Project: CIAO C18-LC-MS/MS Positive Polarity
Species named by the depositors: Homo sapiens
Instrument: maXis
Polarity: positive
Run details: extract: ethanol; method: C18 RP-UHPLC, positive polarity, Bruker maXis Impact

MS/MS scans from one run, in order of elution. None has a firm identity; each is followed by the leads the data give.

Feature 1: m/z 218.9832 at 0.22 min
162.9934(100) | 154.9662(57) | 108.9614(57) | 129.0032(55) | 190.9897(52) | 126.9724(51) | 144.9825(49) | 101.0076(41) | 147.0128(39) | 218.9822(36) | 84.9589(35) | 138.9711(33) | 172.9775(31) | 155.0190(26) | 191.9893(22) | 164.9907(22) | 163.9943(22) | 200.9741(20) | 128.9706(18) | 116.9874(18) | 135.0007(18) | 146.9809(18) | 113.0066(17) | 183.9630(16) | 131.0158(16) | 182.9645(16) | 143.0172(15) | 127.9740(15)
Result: Best ion formula, uncertain: C7H4N2NaO3S+. The call may need more than this one scan.

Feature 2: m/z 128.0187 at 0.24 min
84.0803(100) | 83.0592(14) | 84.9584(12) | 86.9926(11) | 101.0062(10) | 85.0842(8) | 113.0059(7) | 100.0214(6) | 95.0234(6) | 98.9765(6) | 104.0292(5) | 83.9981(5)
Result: Unassigned.

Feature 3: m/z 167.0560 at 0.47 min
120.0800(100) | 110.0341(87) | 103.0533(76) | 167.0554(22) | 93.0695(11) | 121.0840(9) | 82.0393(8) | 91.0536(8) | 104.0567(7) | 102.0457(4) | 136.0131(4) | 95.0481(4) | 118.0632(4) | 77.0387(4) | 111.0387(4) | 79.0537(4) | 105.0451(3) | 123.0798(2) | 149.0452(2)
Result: The ion is C6H7N4O2+. Some main peaks are unassigned, so the spectrum may be mixed.

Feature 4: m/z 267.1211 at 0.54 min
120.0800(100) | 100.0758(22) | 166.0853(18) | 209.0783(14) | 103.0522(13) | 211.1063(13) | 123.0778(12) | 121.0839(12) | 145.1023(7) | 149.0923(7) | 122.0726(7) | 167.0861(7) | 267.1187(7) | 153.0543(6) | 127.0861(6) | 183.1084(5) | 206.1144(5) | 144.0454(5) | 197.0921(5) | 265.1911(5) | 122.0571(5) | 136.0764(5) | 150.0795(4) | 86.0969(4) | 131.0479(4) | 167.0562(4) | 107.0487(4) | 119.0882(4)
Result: Low-mass fragments fit 153.0543 C8H9O3+, 127.0861 C6H11N2O+, 120.0800 C8H10N+, 100.0758 C5H10NO+.

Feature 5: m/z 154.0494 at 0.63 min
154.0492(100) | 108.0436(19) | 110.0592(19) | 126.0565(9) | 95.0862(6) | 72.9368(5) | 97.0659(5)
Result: Ion C7H8NO3+, likely [M+H]+ of C7H7NO3; structure open. A better scan would help confirm this. Estimated probability 0.91.
Possible structures for C7H7NO3 [M+H]+ (probability): 1-Methyl-6-oxo-1,6-dihydropyridine-3-carboxylic acid, Cn1cc(C(=O)O)ccc1=O (17%) | not listed (83%)
Assigned peaks: 108.0436 C6H6NO+ (loss of CH2O2) | 110.0592 C6H8NO+ (loss of CO2) | 154.0492 C7H8NO3+ (precursor)

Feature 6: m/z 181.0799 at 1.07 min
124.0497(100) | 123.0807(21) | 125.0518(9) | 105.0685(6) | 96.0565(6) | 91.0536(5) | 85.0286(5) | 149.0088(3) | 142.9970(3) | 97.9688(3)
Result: Low-mass fragments fit 91.0536 C7H7+.

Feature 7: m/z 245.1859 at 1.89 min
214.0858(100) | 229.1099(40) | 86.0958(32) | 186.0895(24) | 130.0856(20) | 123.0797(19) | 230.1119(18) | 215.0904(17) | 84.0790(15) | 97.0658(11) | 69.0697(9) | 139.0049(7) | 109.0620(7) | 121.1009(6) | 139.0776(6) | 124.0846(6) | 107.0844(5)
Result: The ion is C12H25N2O3+. A better scan would help confirm this. Some main peaks are unassigned, so the spectrum may be mixed.

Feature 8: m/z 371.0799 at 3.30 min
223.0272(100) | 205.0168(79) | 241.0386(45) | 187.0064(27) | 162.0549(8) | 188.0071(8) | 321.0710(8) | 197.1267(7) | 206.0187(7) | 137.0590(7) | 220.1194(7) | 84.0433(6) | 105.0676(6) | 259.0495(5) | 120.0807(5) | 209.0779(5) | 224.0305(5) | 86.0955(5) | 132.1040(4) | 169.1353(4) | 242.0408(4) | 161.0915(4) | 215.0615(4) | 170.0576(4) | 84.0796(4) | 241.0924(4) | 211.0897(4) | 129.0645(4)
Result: Low-mass fragments fit 120.0807 C8H10N+. Ranked ion formulas (unconfirmed): C11H16N4NaO9+ 0.22.

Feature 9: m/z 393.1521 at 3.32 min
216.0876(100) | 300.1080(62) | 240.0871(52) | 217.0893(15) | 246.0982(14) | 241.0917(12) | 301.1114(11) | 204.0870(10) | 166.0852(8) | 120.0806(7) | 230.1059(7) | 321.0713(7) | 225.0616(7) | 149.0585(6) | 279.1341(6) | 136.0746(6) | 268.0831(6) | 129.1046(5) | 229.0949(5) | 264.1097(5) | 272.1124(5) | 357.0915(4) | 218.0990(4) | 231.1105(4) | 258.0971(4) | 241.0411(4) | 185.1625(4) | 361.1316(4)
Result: [M+H]+ of C16H20N6O6; best candidate, uncertain: COC(=O)NC(C(=O)OC)C(O)Cc1c(C)nc2n(C)c3nc[nH]c3c(=O)n12. Estimated probability 0.62.
Possible structures for C16H20N6O6 [M+H]+ (probability): COC(=O)NC(C(=O)OC)C(O)Cc1c(C)nc2n(C)c3nc[nH]c3c(=O)n12 (62%) | COC(=O)NC(CC(O)c1c(C)nc2n(C)c3nc[nH]c3c(=O)n12)C(=O)OC (in silico) (3%) | not listed (35%)
Assigned peaks: 120.0806 C8H10N+ | 136.0746 C8H10NO+ | 149.0585 C9H9O2+ | 166.0852 C9H12NO2+ | 204.0870 C9H10N5O+ | 216.0876 C10H10N5O+ | 225.0616 C8H9N4O4+ | 240.0871 C12H10N5O+ | 246.0982 C11H12N5O2+ | 279.1341 C15H15N6+ | 300.1080 C14H14N5O3+ (loss of C2H7NO3)

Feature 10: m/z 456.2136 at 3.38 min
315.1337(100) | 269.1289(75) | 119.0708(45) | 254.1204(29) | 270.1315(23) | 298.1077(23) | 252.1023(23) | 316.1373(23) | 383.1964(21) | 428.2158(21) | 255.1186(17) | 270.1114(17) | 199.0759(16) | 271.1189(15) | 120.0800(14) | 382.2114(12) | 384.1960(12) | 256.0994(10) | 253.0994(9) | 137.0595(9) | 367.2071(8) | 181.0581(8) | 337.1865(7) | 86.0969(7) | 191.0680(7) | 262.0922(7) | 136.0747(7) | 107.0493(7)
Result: Best ion formula, uncertain: C24H30N3O6+. A better scan would help confirm this.

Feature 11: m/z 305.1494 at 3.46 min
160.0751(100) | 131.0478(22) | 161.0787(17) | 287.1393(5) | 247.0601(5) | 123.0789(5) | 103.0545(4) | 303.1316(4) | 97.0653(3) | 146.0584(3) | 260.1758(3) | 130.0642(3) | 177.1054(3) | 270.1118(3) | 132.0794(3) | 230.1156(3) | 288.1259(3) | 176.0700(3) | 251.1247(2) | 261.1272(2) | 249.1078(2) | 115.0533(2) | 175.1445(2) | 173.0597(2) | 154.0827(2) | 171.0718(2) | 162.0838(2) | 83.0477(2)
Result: Ion C16H21N2O4+, likely [M+H]+ of C16H20N2O4; structure open. Estimated probability 0.87.
Possible structures for C16H20N2O4 [M+H]+ (probability): O=C(O)CCCCC(=O)NCCc1c[nH]c2ccc(O)cc12 (in silico) (17%) | not listed (83%)
Assigned peaks: 131.0478 C9H7O+ | 160.0751 C10H10NO+

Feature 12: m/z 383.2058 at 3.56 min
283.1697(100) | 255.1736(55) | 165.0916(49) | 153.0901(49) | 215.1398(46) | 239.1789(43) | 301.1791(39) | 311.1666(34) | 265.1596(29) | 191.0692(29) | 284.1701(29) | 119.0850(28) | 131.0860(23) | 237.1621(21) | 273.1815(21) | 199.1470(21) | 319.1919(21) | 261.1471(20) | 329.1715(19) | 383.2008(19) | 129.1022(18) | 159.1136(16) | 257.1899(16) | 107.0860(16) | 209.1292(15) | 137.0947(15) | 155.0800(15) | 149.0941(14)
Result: Low-mass fragments fit 129.1022 C6H13N2O+, 119.0850 C9H11+.

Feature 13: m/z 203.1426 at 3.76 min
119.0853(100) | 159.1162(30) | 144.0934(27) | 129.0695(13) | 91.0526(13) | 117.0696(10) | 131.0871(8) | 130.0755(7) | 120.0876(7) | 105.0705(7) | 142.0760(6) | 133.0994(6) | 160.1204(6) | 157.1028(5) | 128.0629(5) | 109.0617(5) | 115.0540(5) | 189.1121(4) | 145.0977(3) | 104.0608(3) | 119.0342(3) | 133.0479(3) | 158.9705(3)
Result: Ranked ion formulas (unconfirmed): C14H19O+ 0.80. Under C14H19O+: fragment formulas: 159.1162 C12H15+, 129.0695 C10H9+, 119.0853 C9H11+, 117.0696 C9H9+, 115.0540 C9H7+.

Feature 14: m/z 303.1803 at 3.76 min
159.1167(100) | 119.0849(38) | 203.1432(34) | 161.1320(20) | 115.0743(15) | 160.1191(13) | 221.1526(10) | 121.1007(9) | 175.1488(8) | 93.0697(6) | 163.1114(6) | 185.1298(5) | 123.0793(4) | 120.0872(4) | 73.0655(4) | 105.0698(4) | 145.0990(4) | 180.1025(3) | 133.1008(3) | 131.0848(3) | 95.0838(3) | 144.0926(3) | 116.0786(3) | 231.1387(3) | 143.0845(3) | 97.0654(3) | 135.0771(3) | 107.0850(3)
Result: Ion C15H27O6+, likely [M+H]+ of C15H26O6; structure open. Estimated probability 0.70.
Assigned peaks: 93.0697 C7H9+ | 115.0743 C6H11O2+ | 119.0849 C9H11+ | 121.1007 C9H13+ | 159.1167 C12H15+ | 161.1320 C12H17+ | 163.1114 C11H15O+ | 203.1432 C14H19O+ | 221.1526 C14H21O2+ (loss of CH6O4)

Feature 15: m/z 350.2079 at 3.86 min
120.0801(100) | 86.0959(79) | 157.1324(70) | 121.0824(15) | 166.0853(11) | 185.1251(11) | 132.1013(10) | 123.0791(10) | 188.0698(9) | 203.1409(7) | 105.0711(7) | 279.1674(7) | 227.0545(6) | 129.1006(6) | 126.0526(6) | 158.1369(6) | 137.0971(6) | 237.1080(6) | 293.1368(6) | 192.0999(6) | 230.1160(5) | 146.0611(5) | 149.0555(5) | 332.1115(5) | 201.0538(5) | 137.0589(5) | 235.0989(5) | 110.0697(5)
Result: [M+H]+ of C18H27N3O4; a weak lead is Ala-Leu-Phe, CC(C)CC(NC(=O)C(C)N)C(=O)NC(Cc1ccccc1)C(=O)O or something close to it. Estimated probability 0.52.
Possible structures for C18H27N3O4 [M+H]+ (probability): Ala-Leu-Phe, CC(C)CC(NC(=O)C(C)N)C(=O)NC(Cc1ccccc1)C(=O)O (6%) | Ala-Ile-Phe, CCC(C)C(NC(=O)C(C)N)C(=O)NC(Cc1ccccc1)C(=O)O (5%) | Ala-Phe-Leu, CC(C)CC(NC(=O)C(Cc1ccccc1)NC(=O)C(C)N)C(=O)O (5%) | Leu-Ala-Phe, CC(C)CC(N)C(=O)NC(C)C(=O)NC(Cc1ccccc1)C(=O)O (4%) | not listed (80%)
Assigned peaks: 86.0959 C5H12N+ | 120.0801 C8H10N+ | 132.1013 C6H14NO2+ | 149.0555 C4H9N2O4+ | 157.1324 C8H17N2O+ | 166.0853 C9H12NO2+ | 188.0698 C11H10NO2+ | 230.1160 C14H16NO2+

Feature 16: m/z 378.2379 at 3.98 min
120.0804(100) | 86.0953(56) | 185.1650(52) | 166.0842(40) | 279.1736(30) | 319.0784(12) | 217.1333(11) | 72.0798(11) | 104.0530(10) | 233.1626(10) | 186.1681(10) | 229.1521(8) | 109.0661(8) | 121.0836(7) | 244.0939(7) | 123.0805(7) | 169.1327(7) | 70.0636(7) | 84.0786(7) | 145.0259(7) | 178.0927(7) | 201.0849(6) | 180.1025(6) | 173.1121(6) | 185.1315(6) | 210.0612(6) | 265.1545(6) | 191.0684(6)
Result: Ion C20H32N3O4+, likely [M+H]+ of C20H31N3O4; structure open. A better scan would help confirm this. Estimated probability 0.76.
Possible structures for C20H31N3O4 [M+H]+ (probability): Phe-Leu-Val, CC(C)CC(NC(=O)C(N)Cc1ccccc1)C(=O)NC(C(=O)O)C(C)C (7%) | Phe-Ile-Val, CCC(C)C(NC(=O)C(N)Cc1ccccc1)C(=O)NC(C(=O)O)C(C)C (7%) | Leu-Val-Phe, CC(C)CC(N)C(=O)NC(C(=O)NC(Cc1ccccc1)C(=O)O)C(C)C (4%) | Val-Leu-Phe, CC(C)CC(NC(=O)C(N)C(C)C)C(=O)NC(Cc1ccccc1)C(=O)O (4%) | Val-Phe-Ile, CCC(C)C(NC(=O)C(Cc1ccccc1)NC(=O)C(N)C(C)C)C(=O)O (3%) | not listed (75%)
Assigned peaks: 72.0798 C4H10N+ | 86.0953 C5H12N+ | 120.0804 C8H10N+ | 169.1327 C9H17N2O+ | 185.1315 C14H17+ | 185.1650 C10H21N2O+ | 217.1333 C13H17N2O+ | 265.1545 C14H21N2O3+

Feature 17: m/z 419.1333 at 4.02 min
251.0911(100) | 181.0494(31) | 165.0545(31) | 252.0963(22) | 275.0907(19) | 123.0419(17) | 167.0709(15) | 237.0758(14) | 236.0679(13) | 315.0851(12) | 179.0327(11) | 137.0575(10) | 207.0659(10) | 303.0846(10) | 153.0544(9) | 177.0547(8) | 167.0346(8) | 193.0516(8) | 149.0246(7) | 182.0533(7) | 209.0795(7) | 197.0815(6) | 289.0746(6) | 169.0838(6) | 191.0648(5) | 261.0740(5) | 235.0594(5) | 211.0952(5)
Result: Ion C21H23O9+, likely [M+H]+ of C21H22O9; structure open. Estimated probability 0.85.
Assigned peaks: 153.0544 C8H9O3+ | 165.0545 C9H9O3+ | 177.0547 C10H9O3+ | 179.0327 C9H7O4+ | 181.0494 C9H9O4+ | 211.0952 C11H15O4+ | 235.0594 C12H11O5+ | 236.0679 C12H12O5+• | 251.0911 C13H15O5+ | 261.0740 C14H13O5+ | 275.0907 C15H15O5+ | 303.0846 C16H15O6+ | 315.0851 C17H15O6+

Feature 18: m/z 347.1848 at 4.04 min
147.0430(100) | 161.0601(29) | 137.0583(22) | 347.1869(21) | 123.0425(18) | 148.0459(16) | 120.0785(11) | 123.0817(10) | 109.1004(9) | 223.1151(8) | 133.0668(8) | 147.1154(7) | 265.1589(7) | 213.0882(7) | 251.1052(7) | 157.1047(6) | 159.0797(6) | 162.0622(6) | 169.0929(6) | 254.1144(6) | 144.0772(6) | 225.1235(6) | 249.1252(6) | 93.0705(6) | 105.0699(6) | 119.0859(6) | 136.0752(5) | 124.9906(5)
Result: Best ion formula, uncertain: C20H27O5+. Estimated probability 0.86.
Assigned peaks: 93.0705 C7H9+ | 105.0699 C8H9+ | 109.1004 C8H13+ | 119.0859 C9H11+ | 147.0430 C9H7O2+ | 147.1154 C11H15+ | 159.0797 C11H11O+ | 251.1052 C17H15O2+ (loss of C3H12O3) | 347.1869 C20H27O5+ (precursor)

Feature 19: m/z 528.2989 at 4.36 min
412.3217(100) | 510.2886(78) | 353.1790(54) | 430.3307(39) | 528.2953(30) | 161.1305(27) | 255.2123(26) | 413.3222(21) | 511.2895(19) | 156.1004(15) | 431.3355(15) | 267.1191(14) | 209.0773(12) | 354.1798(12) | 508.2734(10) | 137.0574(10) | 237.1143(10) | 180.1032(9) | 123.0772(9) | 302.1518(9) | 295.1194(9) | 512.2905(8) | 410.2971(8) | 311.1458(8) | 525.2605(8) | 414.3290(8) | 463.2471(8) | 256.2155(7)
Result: Ion C27H46NO7S+, likely [M+H]+ of C27H45NO7S; structure open.
